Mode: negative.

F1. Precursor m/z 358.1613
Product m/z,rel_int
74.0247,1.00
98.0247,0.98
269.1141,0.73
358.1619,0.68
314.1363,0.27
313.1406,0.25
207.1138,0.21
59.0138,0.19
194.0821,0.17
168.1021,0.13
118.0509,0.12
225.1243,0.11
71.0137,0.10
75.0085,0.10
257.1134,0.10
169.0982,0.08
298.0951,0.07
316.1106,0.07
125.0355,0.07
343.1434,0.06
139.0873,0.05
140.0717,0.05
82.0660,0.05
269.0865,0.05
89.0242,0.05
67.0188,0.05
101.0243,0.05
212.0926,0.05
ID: Ion C15H24N3O7-, likely [M-H]- of C15H25N3O7; structure open. (p = 0.71). CE 27.5.
Annotated peaks: 59.0138 = C2H3O2- | 67.0188 = C4H3O- | 71.0137 = C3H3O2- | 74.0247 = C2H4NO2- | 75.0085 = C2H3O3- | 82.0660 = C5H8N- | 89.0242 = C3H5O3- | 98.0247 = C4H4NO2- | 101.0243 = C4H5O3- | 118.0509 = C4H8NO3- | 125.0355 = C5H5N2O2- | 139.0873 = C7H11N2O- | 140.0717 = C7H10NO2- | 169.0982 = C8H13N2O2- | 194.0821 = C10H12NO3- | 207.1138 = C11H15N2O2- | 212.0926 = C10H14NO4- | 225.1243 = C11H17N2O3- | 269.1141 = C12H17N2O5- (loss of C3H7NO2) | 313.1406 = C14H21N2O6- (loss of CH3NO) | 314.1363 = C13H20N3O6- (loss of C2H4O) | 358.1619 = C15H24N3O7- (precursor)

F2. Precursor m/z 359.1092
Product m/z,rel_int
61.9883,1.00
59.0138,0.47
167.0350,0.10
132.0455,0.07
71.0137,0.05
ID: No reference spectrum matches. Ranked ion formulas (unconfirmed): C14H19N2O9- 0.78. If C14H19N2O9-: fragments: 167.0350 C8H7O4-, 132.0455 C8H6NO-, 71.0137 C3H3O2-, 59.0138 C2H3O2-. CE 27.5.

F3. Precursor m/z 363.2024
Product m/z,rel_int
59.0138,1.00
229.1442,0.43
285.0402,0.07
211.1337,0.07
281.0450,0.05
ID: Ion C17H31O8-, likely [M-H]- of C17H32O8; structure open. (p = 0.87). CE 27.5.
Annotated peaks: 59.0138 = C2H3O2- | 211.1337 = C12H19O3- | 229.1442 = C12H21O4-

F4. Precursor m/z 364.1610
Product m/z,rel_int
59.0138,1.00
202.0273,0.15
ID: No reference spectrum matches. Ranked ion formulas (unconfirmed): C15H26NO9- 0.88. Small ions: 59.0138 C2H3O2-. CE 27.5.

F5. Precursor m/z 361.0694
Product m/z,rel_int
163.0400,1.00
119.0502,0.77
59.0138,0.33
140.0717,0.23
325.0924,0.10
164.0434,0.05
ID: [M+Cl]- of C15H18O8; a weak lead is O=C(O)C=Cc1ccccc1OC1OC(CO)C(O)C(O)C1O or something close to it. (p = 0.67). CE 27.5.
Structure candidates for C15H18O8 [M+Cl]-, most likely first: 0.67 O=C(O)C=Cc1ccccc1OC1OC(CO)C(O)C(O)C1O | 0.08 O=C(O)C=Cc1ccc(OC2OC(CO)C(O)C(O)C2O)cc1 | 0.06 O=C(C=Cc1ccccc1O)OC1OC(CO)C(O)C(O)C1O | 0.03 Coumaroyl Hexoside, O=C(C=Cc1ccc(O)cc1)OC1OC(CO)C(O)C(O)C1O | 0.16 not listed
Annotated peaks: 59.0138 = C2H3O2- | 119.0502 = C8H7O- | 163.0400 = C9H7O3- | 325.0924 = C15H17O8- (loss of HCl)

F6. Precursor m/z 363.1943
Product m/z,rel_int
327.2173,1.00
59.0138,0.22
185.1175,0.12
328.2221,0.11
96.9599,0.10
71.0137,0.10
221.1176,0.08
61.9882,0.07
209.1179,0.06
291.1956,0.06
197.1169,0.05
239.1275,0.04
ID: Ion C18H32ClO5-, likely [M+Cl]- of C18H32O5; structure open. (p = 0.88). CE 27.5.
Annotated peaks: 59.0138 = C2H3O2- | 71.0137 = C3H3O2- | 327.2173 = C18H31O5- (loss of HCl)

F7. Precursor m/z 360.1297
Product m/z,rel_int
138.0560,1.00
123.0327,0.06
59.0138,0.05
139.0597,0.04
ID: Ion C15H22NO9-, likely [M+CH3COO]- of C13H19NO7; structure open. (p = 0.71). CE 27.5.
Structure candidates for C13H19NO7 [M+CH3COO]-, most likely first: 0.10 CCc1c(O)c(=O)ccn1C1OC(CO)C(O)C(O)C1O (in silico) | 0.04 CCC1=C(C)C(=O)N(C2OC(CO)C(O)C(O)C2O)C1=O | 0.86 not listed
Annotated peaks: 59.0138 = C2H3O2- | 138.0560 = C7H8NO2-

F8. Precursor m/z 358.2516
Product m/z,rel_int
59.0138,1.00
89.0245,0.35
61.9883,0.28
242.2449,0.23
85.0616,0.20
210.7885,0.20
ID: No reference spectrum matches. No formula scored well. Small ions: 89.0245 C3H5O3-, 59.0138 C2H3O2-. Often a marker: 89.0245 (lactate); isomers are possible. CE 27.5.

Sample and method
Species named by the depositors: Erythrina variegata
MS platform: Q Exactive
Data set: Reference metabolome of Erythrina variegata, several tissues, redundant spectra removed
